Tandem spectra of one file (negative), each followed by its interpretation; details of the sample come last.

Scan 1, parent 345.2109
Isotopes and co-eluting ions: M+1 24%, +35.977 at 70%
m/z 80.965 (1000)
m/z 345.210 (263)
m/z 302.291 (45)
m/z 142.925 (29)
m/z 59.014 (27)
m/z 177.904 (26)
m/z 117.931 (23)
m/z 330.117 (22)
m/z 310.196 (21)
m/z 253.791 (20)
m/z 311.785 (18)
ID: Ranked ion formulas (unconfirmed): C18H33O4S- 0.08. Observed at 861 s. Energy setting: 40.

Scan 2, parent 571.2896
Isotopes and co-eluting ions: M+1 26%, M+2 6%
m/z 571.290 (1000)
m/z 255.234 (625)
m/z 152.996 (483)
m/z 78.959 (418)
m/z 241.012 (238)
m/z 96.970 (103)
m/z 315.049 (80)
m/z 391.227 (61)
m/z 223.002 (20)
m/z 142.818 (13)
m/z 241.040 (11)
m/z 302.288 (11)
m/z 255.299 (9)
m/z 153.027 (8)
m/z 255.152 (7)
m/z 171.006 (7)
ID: Likely the lipid LPS 22:5 (C28H46NO9P, [M-H]-). The selected precursor is its M+1 isotope peak. Estimated probability 0.71. Observed at 875 s. Energy setting: 40.

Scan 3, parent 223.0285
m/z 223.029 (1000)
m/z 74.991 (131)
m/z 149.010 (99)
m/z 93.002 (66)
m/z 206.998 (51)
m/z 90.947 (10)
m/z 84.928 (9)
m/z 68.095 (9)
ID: Ranked ion formulas (unconfirmed): C7H11O6S- 0.88. If right, neutral C7H12O6S, [M-H]-. Assuming C7H11O6S-: peaks explained: 206.998 C6H7O6S-, 149.010 C4H5O6-, 93.002 C2H5O2S-, 74.991 C2H3OS-. Observed at 876 s. Energy setting: 40.

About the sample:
Organism or sample type: Mus musculus
Acquired on: Thermo Q Exactive HF hybrid Orbitrap
Study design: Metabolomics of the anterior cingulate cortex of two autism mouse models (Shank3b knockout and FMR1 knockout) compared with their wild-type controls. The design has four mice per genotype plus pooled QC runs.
Strain: FVB129 (wild-type control for FMR1)
Material: anterior cingulate cortex
Genotype: wild type
Run details: sample source: Anterior Cingulate Cortex; treatment: WT
Dataset: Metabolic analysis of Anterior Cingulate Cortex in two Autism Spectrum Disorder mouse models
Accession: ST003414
